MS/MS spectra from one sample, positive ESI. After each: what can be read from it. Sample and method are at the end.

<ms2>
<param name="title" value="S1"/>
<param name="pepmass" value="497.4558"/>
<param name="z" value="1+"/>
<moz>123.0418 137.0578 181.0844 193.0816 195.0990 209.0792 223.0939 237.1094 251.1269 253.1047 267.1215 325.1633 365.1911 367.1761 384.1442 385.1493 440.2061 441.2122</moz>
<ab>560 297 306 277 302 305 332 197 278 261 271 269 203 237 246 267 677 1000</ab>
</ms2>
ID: No confident formula. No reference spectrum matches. RT = 25.7 min

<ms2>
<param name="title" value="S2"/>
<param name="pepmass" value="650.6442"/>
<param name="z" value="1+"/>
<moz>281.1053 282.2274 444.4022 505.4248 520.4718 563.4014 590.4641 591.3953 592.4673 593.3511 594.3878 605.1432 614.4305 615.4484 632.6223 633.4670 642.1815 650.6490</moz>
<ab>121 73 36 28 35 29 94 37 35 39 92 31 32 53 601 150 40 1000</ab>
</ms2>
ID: Best ion formula, uncertain: C42H84NO3+. A better scan would help confirm this. RT = 25.5 min

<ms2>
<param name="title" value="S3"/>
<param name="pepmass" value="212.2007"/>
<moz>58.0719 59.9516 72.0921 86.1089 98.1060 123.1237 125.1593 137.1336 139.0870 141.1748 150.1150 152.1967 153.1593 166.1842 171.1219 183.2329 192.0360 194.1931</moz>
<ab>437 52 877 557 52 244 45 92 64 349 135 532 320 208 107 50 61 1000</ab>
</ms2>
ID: Best ion formula, uncertain: C13H26NO+. RT = 26.0 min

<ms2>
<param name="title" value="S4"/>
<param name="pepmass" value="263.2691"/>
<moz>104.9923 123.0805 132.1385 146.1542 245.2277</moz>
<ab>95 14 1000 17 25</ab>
<ann>"" "" "C7H18NO+" "" ""</ann>
</ms2>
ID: Best ion formula, uncertain: C14H35N2O2+. (p = 0.74). RT = 29.1 min

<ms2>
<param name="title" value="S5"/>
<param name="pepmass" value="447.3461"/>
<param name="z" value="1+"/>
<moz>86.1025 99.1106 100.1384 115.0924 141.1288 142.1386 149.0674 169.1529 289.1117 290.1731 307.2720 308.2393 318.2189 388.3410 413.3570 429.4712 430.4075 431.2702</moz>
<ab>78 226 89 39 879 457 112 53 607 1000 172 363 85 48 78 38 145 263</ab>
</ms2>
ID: Best ion formula, uncertain: C28H47O4+. Much of the strong signal is not assigned to this ion. RT = 24.9 min

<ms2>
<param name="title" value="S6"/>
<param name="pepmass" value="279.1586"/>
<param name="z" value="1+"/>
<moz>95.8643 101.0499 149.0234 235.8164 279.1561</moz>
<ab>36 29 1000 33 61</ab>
<ann>"" "" "C8H5O3+" "" "C16H23O4+ precursor"</ann>
</ms2>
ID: Likely formula C16H22O4 ([M+H]+, ion C16H23O4+). Likely class: Benzene and substituted derivatives. (p = 0.77). RT = 27.2 min.
Ranked candidates for C16H22O4 [M+H]+: Diisobutyl phthalate, CC(C)COC(=O)c1ccccc1C(=O)OCC(C)C 27% | Dibutyl phthalate, CCCCOC(=O)c1ccccc1C(=O)OCCCC 8% | Octyl hydrogen phthalate, CCCCCCCCOC(=O)c1ccccc1C(=O)O 7% | something else 58%

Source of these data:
Species: Homo sapiens
MS platform: LTQ Orbitrap Velos
Study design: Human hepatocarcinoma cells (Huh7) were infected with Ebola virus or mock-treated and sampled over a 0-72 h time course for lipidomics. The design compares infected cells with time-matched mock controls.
Sample: method: lipidomics LC-MS/MS positive mode, LTQ Orbitrap Velos; material: hepatocarcinoma cell line cells; time: 8 h; treatment: mock infection (no virus); extract: chloroform/methanol lipid phase (MPLEx)
Data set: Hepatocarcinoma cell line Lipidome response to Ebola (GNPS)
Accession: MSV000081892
